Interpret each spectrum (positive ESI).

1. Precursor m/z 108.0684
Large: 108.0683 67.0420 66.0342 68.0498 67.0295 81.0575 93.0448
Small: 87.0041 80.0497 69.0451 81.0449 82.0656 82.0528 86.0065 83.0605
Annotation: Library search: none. No confident formula. Losses from the precursor: HCN to 81.0575. Small ions: 93.0448 C5H5N2+, 81.0449 C4H5N2+, 80.0497 C5H6N+, 69.0451 C3H5N2+, 68.0498 C4H6N+, 67.0295 C3H3N2+, 66.0342 C4H4N+. Observed at 384 s.

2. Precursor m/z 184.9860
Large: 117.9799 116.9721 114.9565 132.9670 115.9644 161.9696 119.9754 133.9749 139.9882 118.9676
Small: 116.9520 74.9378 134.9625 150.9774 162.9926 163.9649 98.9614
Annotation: Likely inorganic or metal-containing ion. Confidence 0.80. Observed at 384 s.

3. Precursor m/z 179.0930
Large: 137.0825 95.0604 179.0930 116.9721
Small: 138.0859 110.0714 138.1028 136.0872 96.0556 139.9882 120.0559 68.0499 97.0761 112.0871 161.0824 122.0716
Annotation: C8H11N4O+; most likely C8H10N4O as [M+H]+. No structure assigned. Confidence 0.85. Observed at 385 s.
Peaks: 68.0499: C4H6N+ | 95.0604: C5H7N2+ loss of C3H4N2O | 96.0556: C4H6N3+ loss of C4H5NO | 97.0761: C5H9N2+ loss of C3H2N2O | 110.0714: C5H8N3+ loss of C3H3NO | 112.0871: C5H10N3+ loss of C3HNO | 120.0559: C6H6N3+ loss of C2H5NO | 122.0716: C6H8N3+ loss of C2H3NO | 136.0872: C7H10N3+ loss of HNCO | 137.0825: C6H9N4+ loss of C2H2O | 161.0824: C8H9N4+ loss of H2O | 179.0930: precursor

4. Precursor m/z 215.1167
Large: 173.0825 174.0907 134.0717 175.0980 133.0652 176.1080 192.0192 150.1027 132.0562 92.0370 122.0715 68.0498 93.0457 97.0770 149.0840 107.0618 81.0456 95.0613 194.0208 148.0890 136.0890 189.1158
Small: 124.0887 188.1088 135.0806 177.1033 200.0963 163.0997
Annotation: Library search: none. No confident formula. Small ions: 97.0770 C5H9N2+, 95.0613 C5H7N2+, 81.0456 C4H5N2+, 68.0498 C4H6N+. Observed at 388 s.

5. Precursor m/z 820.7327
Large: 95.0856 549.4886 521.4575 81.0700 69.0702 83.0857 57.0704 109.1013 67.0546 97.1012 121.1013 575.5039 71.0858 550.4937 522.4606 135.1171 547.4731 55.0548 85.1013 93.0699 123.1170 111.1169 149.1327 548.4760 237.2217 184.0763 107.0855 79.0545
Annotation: C51H98NO6+; most likely C51H94O6 as [M+NH4]+. No structure assigned. A better scan would help confirm this. Confidence 0.85. Observed at 388 s.
Peaks: 55.0548: C4H7+ | 57.0704: C4H9+ | 67.0546: C5H7+ | 69.0702: C5H9+ | 71.0858: C5H11+ | 79.0545: C6H7+ | 81.0700: C6H9+ | 83.0857: C6H11+ | 85.1013: C6H13+ | 93.0699: C7H9+ | 95.0856: C7H11+ | 97.1012: C7H13+ | 107.0855: C8H11+ | 109.1013: C8H13+ | 111.1169: C8H15+ | 121.1013: C9H13+ | 123.1170: C9H15+ | 135.1171: C10H15+ | 149.1327: C11H17+ | 184.0763: C12H10NO+ | 237.2217: C16H29O+ | 521.4575: C33H61O4+ | 547.4731: C35H63O4+ | 549.4886: C35H65O4+ | 575.5039: C37H67O4+

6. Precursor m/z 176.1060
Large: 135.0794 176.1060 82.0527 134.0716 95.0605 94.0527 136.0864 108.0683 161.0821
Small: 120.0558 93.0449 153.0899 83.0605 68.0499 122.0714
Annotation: Best ion formula, uncertain: C11H14NO+. This spectrum alone may not be enough to confirm it. Observed at 389 s.

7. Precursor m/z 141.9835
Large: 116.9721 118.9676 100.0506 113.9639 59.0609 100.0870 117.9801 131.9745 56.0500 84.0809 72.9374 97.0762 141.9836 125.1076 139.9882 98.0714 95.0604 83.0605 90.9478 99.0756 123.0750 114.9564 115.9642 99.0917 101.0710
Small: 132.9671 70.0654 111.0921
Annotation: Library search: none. No confident formula. Observed at 391 s.

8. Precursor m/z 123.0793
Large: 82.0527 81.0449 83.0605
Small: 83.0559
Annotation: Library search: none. No confident formula. Small ions: 83.0605 C4H7N2+, 81.0449 C4H5N2+. Observed at 392 s.

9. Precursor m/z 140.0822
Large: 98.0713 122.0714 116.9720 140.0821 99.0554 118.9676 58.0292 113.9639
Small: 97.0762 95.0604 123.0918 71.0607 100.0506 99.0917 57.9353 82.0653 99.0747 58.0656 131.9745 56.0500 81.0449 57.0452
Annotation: C6H10N3O+; most likely C6H9N3O as [M+H]+. No structure assigned. Confidence 0.85. Observed at 395 s.
Peaks: 56.0500: C3H6N+ loss of C3H4N2O | 57.0452: C2H5N2+ loss of C4H5NO | 58.0292: C2H4NO+ loss of C4H6N2 | 58.0656: C3H8N+ loss of C3H2N2O | 71.0607: C3H7N2+ loss of C3H3NO | 81.0449: C4H5N2+ loss of C2H5NO | 82.0653: C5H8N+ loss of CH2N2O | 95.0604: C5H7N2+ loss of CH3NO | 97.0762: C5H9N2+ loss of HNCO | 98.0713: C4H8N3+ loss of C2H2O | 99.0554: C4H7N2O+ loss of C2H3N | 100.0506: C3H6N3O+ loss of C3H4 | 122.0714: C6H8N3+ loss of H2O | 140.0821: precursor

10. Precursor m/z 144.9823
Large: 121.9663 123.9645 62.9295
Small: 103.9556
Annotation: Likely inorganic or metal-containing ion. Confidence 0.80. Observed at 396 s.

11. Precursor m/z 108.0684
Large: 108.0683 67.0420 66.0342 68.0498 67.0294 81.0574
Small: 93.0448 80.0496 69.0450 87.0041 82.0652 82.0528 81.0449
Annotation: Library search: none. No confident formula. Losses from the precursor: HCN to 81.0574. Small ions: 93.0448 C5H5N2+, 81.0449 C4H5N2+, 80.0496 C5H6N+, 69.0450 C3H5N2+, 68.0498 C4H6N+, 67.0294 C3H3N2+, 66.0342 C4H4N+. Observed at 396 s.

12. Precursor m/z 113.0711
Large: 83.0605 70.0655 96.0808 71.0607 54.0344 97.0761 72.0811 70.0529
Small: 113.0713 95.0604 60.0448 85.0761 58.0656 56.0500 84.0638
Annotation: C5H9N2O+; most likely C5H8N2O as [M+H]+. No structure assigned. Confidence 0.78. Observed at 397 s.
Peaks: 54.0344: C3H4N+ loss of C2H5NO | 56.0500: C3H6N+ loss of C2H3NO | 58.0656: C3H8N+ loss of C2HNO | 60.0448: C2H6NO+ loss of C3H3N | 70.0655: C4H8N+ loss of HNCO | 71.0607: C3H7N2+ loss of C2H2O | 83.0605: C4H7N2+ loss of CH2O | 85.0761: C4H9N2+ loss of CO | 95.0604: C5H7N2+ loss of H2O | 113.0713: precursor

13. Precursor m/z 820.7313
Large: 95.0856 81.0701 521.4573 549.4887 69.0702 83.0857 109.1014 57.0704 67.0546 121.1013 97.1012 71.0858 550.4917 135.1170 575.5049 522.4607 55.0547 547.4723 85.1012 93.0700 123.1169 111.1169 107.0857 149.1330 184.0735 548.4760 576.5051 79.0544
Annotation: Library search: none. No confident formula. Small ions: 149.1330 C11H17+, 135.1170 C10H15+, 123.1169 C9H15+, 121.1013 C9H13+, 111.1169 C8H15+, 109.1014 C8H13+, 107.0857 C8H11+, 97.1012 C7H13+, 95.0856 C7H11+, 93.0700 C7H9+, 85.1012 C6H13+, 83.0857 C6H11+, 81.0701 C6H9+, 79.0544 C6H7+, 71.0858 C5H11+, 69.0702 C5H9+, 67.0546 C5H7+, 57.0704 C4H9+, 55.0547 C4H7+. Observed at 399 s.

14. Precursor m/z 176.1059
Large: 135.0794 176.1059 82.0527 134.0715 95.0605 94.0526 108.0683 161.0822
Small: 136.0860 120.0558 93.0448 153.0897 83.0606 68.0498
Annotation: Best ion formula, uncertain: C11H14NO+. This spectrum alone may not be enough to confirm it. Observed at 399 s.

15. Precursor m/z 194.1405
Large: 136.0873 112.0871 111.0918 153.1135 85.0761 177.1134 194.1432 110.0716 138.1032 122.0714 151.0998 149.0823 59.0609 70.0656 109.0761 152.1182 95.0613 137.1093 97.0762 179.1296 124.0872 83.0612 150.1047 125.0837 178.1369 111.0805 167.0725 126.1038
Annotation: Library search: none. Ranked ion formulas (unconfirmed): C9H16N5+ 0.88. The first would be C9H15N5 as [M+H]+. Under C9H16N5+: fragments: 153.1135 C7H13N4+, 152.1182 C8H14N3+, 149.0823 C7H9N4+, 138.1032 C7H12N3+, 136.0873 C7H10N3+, 124.0872 C6H10N3+, 122.0714 C6H8N3+, 112.0871 C5H10N3+, 111.0918 C6H11N2+, 110.0716 C5H8N3+, 109.0761 C6H9N2+, 97.0762 C5H9N2+, 95.0613 C5H7N2+, 85.0761 C4H9N2+, 83.0612 C4H7N2+, 70.0656 C4H8N+, 59.0609 C2H7N2+. Losses from the precursor: NH3 to 177.1134, C2H7N to 149.0823. Observed at 401 s.

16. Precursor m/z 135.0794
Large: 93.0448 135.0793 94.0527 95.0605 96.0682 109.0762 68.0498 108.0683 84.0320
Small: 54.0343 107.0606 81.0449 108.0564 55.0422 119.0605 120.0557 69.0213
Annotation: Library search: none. No confident formula. Losses from the precursor: HCN to 108.0683. Small ions: 107.0606 C6H7N2+, 95.0605 C5H7N2+, 93.0448 C5H5N2+, 81.0449 C4H5N2+, 68.0498 C4H6N+. Observed at 402 s.

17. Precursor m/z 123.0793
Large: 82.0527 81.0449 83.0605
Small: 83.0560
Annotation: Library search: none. No confident formula. Small ions: 83.0605 C4H7N2+, 81.0449 C4H5N2+. Observed at 402 s.

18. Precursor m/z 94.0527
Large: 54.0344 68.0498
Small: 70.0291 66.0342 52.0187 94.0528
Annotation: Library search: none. No confident formula. Small ions: 66.0342 C4H4N+, 54.0344 C3H4N+. Observed at 405 s.

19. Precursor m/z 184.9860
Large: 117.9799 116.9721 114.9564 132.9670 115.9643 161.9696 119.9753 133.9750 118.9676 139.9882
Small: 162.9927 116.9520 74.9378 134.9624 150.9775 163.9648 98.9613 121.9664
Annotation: Likely inorganic or metal-containing ion. Confidence 0.80. Observed at 405 s.

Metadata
Organism: Mus musculus
Mass spectrometer: Q-Exactive
Preparation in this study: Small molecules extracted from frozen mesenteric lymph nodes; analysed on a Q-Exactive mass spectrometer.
Medium: high-fat diet
Latitude and longitude as deposited: 32.84 N, 117.26 W
Treatment: IHH exposure in chamber
Time: 6 weeks
Genotype: LDLR knockout
Material: mesenteric lymph node
Study: Mouse Mesenteric Lymph Node Metabolites
Keywords: Mouse, Lymph Node
